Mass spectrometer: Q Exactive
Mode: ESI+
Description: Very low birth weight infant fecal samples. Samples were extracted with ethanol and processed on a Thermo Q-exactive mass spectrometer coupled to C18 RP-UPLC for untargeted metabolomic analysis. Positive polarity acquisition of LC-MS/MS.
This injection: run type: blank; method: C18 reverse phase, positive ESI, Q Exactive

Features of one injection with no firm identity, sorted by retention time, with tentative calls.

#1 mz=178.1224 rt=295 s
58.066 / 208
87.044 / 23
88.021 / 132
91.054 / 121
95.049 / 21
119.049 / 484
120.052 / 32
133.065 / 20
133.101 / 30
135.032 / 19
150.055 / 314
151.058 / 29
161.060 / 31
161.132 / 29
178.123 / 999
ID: C11H16NO+; most likely C11H15NO as [M+H]+. No structure assigned.
Fragment ions: 178.123: precursor | 133.101: C10H13+ (loss of CH3NO) | 133.065: C9H9O+ (loss of C2H7N) | 119.049: C8H7O+ (loss of C3H9N) | 95.049: C6H7O+ (loss of C5H9N) | 91.054: C7H7+ (loss of C4H9NO) | 58.066: C3H8N+

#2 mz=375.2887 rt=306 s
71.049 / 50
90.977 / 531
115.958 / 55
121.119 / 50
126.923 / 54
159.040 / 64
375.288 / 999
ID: Composition C22H40NaO3+; not identified further. Another ion of the same compound would help confirm this.

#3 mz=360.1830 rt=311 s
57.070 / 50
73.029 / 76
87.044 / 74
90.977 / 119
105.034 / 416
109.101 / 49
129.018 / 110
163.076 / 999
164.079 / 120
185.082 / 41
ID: Tentatively Di(propylene glycol) dibenzoate, CC(COCC(C)OC(=O)c1ccccc1)OC(=O)c1ccccc1 (C20H22O5, [M+NH4]+). Class: Benzene and substituted derivatives.
Fragment ions: 185.082: C9H13O4+ | 163.076: C10H11O2+ | 129.018: C5H5O4+ | 109.101: C8H13+ | 105.034: C7H5O+ | 87.044: C4H7O2+ | 73.029: C3H5O2+ | 57.070: C4H9+
Candidates for C20H22O5 [M+NH4]+, with the chance of each: Di(propylene glycol) dibenzoate, CC(COCC(C)OC(=O)c1ccccc1)OC(=O)c1ccccc1, p=0.60 | 2-(2-benzoyloxypropoxy)propyl benzoate, CC(COC(=O)c1ccccc1)OCC(C)OC(=O)c1ccccc1, p=0.14 | 2-(1-benzoyloxypropan-2-yloxy)propyl benzoate, CC(COC(=O)c1ccccc1)OC(C)COC(=O)c1ccccc1, p=0.06 | 3-(3-benzoyloxypropoxy)propyl benzoate, O=C(OCCCOCCCOC(=O)c1ccccc1)c1ccccc1, p=0.04 | none of these, p=0.16

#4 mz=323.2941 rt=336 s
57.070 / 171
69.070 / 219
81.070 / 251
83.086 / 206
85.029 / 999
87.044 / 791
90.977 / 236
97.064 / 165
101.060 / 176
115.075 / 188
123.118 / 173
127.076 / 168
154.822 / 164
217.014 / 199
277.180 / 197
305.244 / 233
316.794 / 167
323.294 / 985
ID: Best ion formula, uncertain: C21H39O2+. The call may need more than this one scan.
Fragment ions: 323.294: precursor | 127.076: C7H11O2+ | 123.118: C9H15+ | 115.075: C6H11O2+ | 101.060: C5H9O2+ | 97.064: C6H9O+ | 87.044: C4H7O2+ | 85.029: C4H5O2+ | 83.086: C6H11+ | 81.070: C6H9+ | 69.070: C5H9+ | 57.070: C4H9+

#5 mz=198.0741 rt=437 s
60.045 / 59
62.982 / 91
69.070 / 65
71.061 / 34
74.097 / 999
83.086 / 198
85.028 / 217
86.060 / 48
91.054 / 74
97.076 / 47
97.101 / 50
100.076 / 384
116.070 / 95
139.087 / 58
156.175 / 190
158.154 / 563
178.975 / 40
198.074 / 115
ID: Best ion formula, uncertain: C7H13NNaO4+.
Fragment ions: 198.074: precursor | 116.070: C5H10NO2+ (loss of C2H3NaO2) | 100.076: C5H10NO+ (loss of C2H3NaO3) | 91.054: C7H7+ | 86.060: C4H8NO+ | 85.028: C4H5O2+ | 83.086: C6H11+ | 74.097: C4H12N+ | 69.070: C5H9+ | 60.045: C2H6NO+

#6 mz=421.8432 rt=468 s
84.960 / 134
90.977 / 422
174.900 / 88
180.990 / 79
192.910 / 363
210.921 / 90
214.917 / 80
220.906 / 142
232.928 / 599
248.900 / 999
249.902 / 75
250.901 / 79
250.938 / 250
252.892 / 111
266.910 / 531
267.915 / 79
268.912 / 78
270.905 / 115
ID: Likely inorganic or metal-containing ion.

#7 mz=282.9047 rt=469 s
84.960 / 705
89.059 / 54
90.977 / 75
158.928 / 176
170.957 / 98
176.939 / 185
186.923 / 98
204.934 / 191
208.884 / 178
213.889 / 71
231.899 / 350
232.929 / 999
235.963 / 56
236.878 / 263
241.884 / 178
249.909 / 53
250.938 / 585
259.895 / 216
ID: Likely inorganic or metal-containing ion.
